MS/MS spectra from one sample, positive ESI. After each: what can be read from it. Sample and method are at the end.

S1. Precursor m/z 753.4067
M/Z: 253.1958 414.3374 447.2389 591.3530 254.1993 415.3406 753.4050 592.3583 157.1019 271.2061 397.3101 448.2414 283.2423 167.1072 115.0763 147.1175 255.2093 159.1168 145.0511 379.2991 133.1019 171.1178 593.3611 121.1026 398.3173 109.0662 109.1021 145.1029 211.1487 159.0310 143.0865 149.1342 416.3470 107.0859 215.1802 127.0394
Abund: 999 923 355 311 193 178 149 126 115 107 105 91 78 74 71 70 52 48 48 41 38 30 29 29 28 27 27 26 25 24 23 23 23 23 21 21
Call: Ion C39H61O14+, likely [M+H]+ of C39H60O14; structure open. Retention time: 4.7 min.
Annotated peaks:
- 753.4050: C39H61O14+ (precursor)
- 591.3530: C33H51O9+
- 447.2389: C25H35O7+
- 397.3101: C27H41O2+
- 379.2991: C27H39O+
- 283.2423: C21H31+
- 271.2061: C19H27O+
- 253.1958: C19H25+
- 167.1072: C10H15O2+
- 159.1168: C12H15+
- 157.1019: C12H13+
- 147.1175: C11H15+
- 145.0511: C6H9O4+
- 115.0763: C6H11O2+

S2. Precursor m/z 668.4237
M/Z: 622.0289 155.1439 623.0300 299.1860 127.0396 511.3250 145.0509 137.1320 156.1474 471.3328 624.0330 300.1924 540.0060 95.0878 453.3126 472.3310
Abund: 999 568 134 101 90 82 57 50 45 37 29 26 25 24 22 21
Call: Ion C32H62NO13+, likely [M+NH4]+ of C32H58O13; structure open. Much of the strong signal is not assigned to this ion. Retention time: 7.8 min.

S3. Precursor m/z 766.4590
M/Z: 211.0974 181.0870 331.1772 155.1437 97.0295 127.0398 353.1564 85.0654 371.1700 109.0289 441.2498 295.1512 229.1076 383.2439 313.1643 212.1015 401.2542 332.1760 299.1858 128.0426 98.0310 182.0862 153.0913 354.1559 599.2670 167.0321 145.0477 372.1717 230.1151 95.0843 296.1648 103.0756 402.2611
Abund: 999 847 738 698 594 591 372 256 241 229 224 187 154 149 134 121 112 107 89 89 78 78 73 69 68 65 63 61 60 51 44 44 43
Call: Low-mass fragments fit 155.1437 C10H19O+, 127.0398 C6H7O3+, 109.0289 C6H5O2+, 97.0295 C5H5O2+, 85.0654 C5H9O+. Retention time: 8.5 min.

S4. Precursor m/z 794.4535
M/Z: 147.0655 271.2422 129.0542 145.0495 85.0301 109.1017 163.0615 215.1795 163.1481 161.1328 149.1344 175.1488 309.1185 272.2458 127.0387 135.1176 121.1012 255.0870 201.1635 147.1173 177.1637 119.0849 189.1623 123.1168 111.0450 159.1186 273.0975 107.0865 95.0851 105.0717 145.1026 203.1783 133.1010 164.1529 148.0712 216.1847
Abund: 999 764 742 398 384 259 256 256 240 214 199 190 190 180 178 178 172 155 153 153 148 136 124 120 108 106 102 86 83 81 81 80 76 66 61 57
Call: Likely Hexsose + Hexsose-deoxyHexose + C20H32, C=CC(C)(CCC=C(C)CCC=C(C)CCC=C(C)COC1OC(CO)C(O)C(O)C1O)OC1OC(CO)C(OC2OC(C)C(O)C(O)C2O)C(O)C1O or a close isomer (C38H64O16, [M+NH4]+). Class: Prenol lipids. Retention time: 5.4 min.
Annotated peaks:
- 309.1185: C12H21O9+
- 273.0975: C12H17O7+
- 271.2422: C20H31+
- 255.0870: C12H15O6+
- 215.1795: C16H23+
- 177.1637: C13H21+
- 175.1488: C13H19+
- 163.1481: C12H19+
- 163.0615: C6H11O5+
- 161.1328: C12H17+
- 147.1173: C11H15+
- 147.0655: C6H11O4+
- 145.1026: C11H13+
- 145.0495: C6H9O4+
- 135.1176: C10H15+
- 133.1010: C10H13+
- 129.0542: C6H9O3+
- 127.0387: C6H7O3+
- 123.1168: C9H15+
- 121.1012: C9H13+
- 111.0450: C6H7O2+
- 109.1017: C8H13+
- 107.0865: C8H11+
- 95.0851: C7H11+

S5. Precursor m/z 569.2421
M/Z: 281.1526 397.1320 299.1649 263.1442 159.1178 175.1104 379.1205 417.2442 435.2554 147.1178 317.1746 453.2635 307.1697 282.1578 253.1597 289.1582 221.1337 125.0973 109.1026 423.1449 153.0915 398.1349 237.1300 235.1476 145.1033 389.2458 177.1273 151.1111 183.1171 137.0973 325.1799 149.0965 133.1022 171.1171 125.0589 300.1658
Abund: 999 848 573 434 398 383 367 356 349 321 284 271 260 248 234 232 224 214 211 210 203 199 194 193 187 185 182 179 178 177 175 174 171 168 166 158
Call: Ion formula probably C28H41O10S+. Retention time: 4.8 min.
Annotated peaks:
- 397.1320: C19H25O7S+
- 379.1205: C19H23O6S+
- 325.1799: C21H25O3+
- 317.1746: C19H25O4+
- 307.1697: C21H23O2+
- 299.1649: C19H23O3+
- 263.1442: C19H19O+
- 253.1597: C18H21O+
- 221.1337: C17H17+
- 183.1171: C14H15+
- 177.1273: C12H17O+
- 171.1171: C13H15+
- 159.1178: C12H15+
- 153.0915: C9H13O2+
- 149.0965: C10H13O+
- 147.1178: C11H15+
- 137.0973: C9H13O+
- 133.1022: C10H13+
- 125.0973: C8H13O+
Structure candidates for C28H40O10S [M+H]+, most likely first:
- 2,3-dihydro-3beta-O-sulfate withaferin A, CC1=C(CO)C(=O)OC(C(C)C2CCC3C4CC5OC56C(O)C(OS(=O)(=O)O)CC(=O)C6(C)C4CCC23C)C1, p=19%
- CC1=C(C)C(=O)OC(C(C)C2(O)CCC3C4C5OC5C5(O)CC(OS(=O)(=O)O)CC(=O)C5(C)C4CCC32C)C1, p=6%
- not listed, p=75%

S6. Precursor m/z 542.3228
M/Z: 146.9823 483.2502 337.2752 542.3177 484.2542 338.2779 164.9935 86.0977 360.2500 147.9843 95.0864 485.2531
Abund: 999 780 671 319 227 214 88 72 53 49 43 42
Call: Ion C26H50NNaO7P+, likely [M+Na]+ of C26H50NO7P; structure open. Retention time: 6.7 min.
Annotated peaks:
- 542.3177: C26H50NNaO7P+ (precursor)
- 483.2502: C23H41NaO7P+ (loss of C3H9N)
- 337.2752: C21H37O3+
- 164.9935: C2H7NaO5P+
- 146.9823: C2H5NaO4P+
- 95.0864: C7H11+
- 86.0977: C5H12N+

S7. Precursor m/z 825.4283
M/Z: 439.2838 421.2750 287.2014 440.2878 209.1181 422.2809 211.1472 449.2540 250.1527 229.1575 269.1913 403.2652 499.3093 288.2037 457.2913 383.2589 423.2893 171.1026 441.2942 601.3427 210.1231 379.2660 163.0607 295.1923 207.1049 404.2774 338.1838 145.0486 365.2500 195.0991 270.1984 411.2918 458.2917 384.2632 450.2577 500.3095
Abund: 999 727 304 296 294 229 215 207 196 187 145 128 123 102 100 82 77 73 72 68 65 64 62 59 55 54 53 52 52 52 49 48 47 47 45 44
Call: Ion C42H65O16+, likely [M+H]+ of C42H64O16; structure open. Class: Steroids and steroid derivatives. Retention time: 5.1 min.
Annotated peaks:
- 601.3427: C27H53O14+
- 499.3093: C30H43O6+
- 449.2540: C25H37O7+
- 439.2838: C28H39O4+
- 423.2893: C28H39O3+
- 421.2750: C28H37O3+
- 411.2918: C27H39O3+
- 403.2652: C28H35O2+
- 383.2589: C25H35O3+
- 379.2660: C26H35O2+
- 365.2500: C25H33O2+
- 295.1923: C17H27O4+
- 287.2014: C19H27O2+
- 269.1913: C19H25O+
- 209.1181: C12H17O3+
- 171.1026: C9H15O3+
- 163.0607: C6H11O5+

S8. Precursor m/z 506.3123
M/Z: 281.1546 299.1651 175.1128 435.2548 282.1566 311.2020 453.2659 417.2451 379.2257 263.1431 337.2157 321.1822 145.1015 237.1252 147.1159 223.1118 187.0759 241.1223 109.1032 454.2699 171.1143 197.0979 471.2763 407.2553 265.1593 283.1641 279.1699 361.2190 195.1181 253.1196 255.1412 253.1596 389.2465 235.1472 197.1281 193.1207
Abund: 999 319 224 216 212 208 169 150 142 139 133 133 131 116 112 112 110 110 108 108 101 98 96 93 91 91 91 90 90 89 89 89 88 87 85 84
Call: Ion C28H44NO7+, likely [M+NH4]+ of C28H40O7; structure open. Retention time: 4.7 min.

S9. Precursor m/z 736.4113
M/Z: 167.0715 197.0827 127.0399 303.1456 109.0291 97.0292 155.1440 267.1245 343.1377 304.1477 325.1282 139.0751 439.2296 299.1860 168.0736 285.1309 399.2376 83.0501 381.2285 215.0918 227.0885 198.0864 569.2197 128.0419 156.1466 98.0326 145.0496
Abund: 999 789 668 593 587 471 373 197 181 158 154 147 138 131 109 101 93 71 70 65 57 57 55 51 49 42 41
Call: Ion formula probably C33H63NNaO15+. This ion alone may not settle the call. Retention time: 7.8 min.
Annotated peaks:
- 439.2296: C21H36NaO8+
- 381.2285: C21H33O6+
- 343.1377: C14H24NaO8+
- 303.1456: C14H23O7+
- 299.1860: C16H27O5+
- 285.1309: C12H22NaO6+
- 267.1245: C14H19O5+
- 215.0918: C10H15O5+
- 167.0715: C9H11O3+
- 155.1440: C10H19O+
- 145.0496: C6H9O4+
- 139.0751: C8H11O2+
- 127.0399: C6H7O3+
- 109.0291: C6H5O2+
- 97.0292: C5H5O2+
- 83.0501: C5H7O+

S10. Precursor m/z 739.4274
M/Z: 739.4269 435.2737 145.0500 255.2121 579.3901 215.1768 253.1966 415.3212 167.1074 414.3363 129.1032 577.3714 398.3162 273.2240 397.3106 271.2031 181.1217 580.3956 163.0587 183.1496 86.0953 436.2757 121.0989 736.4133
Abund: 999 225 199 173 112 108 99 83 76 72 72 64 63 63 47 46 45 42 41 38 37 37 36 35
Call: Precursor loses C12H20O10 to 415.3212. Low-mass fragments fit 129.1032 C6H13N2O+. Retention time: 4.7 min.

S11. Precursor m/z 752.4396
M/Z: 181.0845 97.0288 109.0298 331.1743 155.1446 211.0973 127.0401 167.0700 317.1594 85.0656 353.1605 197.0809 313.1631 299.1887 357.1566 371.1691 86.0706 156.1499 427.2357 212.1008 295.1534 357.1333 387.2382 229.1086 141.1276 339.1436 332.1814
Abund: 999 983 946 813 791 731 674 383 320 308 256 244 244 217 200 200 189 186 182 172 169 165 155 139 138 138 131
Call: Low-mass fragments fit 127.0401 C6H7O3+, 97.0288 C5H5O2+, 85.0656 C5H9O+. Retention time: 8.2 min.

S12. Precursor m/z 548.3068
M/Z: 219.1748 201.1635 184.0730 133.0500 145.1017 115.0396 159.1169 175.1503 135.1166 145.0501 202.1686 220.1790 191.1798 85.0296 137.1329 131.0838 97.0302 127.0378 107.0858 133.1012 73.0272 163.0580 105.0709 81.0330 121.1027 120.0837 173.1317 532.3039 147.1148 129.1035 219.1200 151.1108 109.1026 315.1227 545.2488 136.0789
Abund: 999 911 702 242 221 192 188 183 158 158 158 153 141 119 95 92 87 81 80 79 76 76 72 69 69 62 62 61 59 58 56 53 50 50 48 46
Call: Low-mass fragments fit 159.1169 C12H15+, 145.1017 C11H13+, 137.1329 C10H17+, 135.1166 C10H15+, 133.1012 C10H13+, 129.1035 C6H13N2O+, 115.0396 C5H7O3+, 107.0858 C8H11+, 105.0709 C8H9+, 85.0296 C4H5O2+. Retention time: 4.8 min.

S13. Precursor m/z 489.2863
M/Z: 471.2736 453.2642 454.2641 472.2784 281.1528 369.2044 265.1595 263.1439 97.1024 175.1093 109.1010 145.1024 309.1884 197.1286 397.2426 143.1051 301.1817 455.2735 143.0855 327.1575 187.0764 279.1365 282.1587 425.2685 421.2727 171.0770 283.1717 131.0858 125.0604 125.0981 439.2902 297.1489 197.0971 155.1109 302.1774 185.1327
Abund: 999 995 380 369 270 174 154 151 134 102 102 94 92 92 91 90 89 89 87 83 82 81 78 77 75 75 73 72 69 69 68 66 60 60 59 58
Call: Precursor loses 2 H2O to 453.2642. Low-mass fragments fit 171.0770 C7H11N2O3+, 145.1024 C11H13+, 143.0855 C11H11+, 131.0858 C10H11+, 125.0604 C7H9O2+, 109.1010 C8H13+, 97.1024 C7H13+. Retention time: 5.4 min.

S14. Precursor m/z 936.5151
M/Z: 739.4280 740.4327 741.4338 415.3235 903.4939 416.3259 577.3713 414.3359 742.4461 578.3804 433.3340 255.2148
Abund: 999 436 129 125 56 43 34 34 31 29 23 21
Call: Ion formula probably C45H78NO19+. This scan alone may not settle the call. Retention time: 4.7 min.
Annotated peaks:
- 739.4280: C39H63O13+
- 415.3235: C27H43O3+

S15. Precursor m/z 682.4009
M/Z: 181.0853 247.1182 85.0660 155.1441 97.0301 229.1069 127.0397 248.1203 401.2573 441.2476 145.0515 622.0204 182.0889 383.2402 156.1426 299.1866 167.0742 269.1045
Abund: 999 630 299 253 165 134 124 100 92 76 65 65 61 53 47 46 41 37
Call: Low-mass fragments fit 155.1441 C10H19O+, 127.0397 C6H7O3+. Retention time: 7.3 min.

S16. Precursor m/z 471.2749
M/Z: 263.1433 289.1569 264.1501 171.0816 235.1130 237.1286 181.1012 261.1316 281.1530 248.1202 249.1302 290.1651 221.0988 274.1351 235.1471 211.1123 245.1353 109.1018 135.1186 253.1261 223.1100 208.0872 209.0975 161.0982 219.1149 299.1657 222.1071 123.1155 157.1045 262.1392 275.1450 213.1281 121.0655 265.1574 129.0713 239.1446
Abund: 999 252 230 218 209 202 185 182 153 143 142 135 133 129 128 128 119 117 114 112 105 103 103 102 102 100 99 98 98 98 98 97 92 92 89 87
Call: Ion C28H39O6+, likely [M+H]+ of C28H38O6; structure open. Retention time: 5.7 min.
Annotated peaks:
- 299.1657: C19H23O3+
- 263.1433: C19H19O+
- 248.1202: C18H16O+•
- 239.1446: C17H19O+
- 237.1286: C17H17O+
- 235.1130: C17H15O+
- 213.1281: C15H17O+
- 211.1123: C15H15O+
- 209.0975: C15H13O+
- 181.1012: C14H13+
- 171.0816: C12H11O+
- 129.0713: C10H9+
- 121.0655: C8H9O+
- 109.1018: C8H13+
Structure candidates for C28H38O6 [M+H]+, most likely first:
- Withanone, CC1=C(C)C(=O)OC(C(C)C2(O)CCC3C4C5OC5C5(O)CC=CC(=O)C5(C)C4CCC32C)C1, p=30%
- jaborosalactone L, CC1=C(C)C(=O)OC(C(C)C2(O)CCC3C4CC5OC56CC=CC(=O)C6(CO)C4CCC32C)C1, p=10%
- not listed, p=60%

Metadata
Source given for the study: food metagenome
Instrument: maXis
Method: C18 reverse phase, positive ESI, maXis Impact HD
Extract: ethanol-water
Material: food
Dataset: GFOP - Food - Plate1-26;28
MassIVE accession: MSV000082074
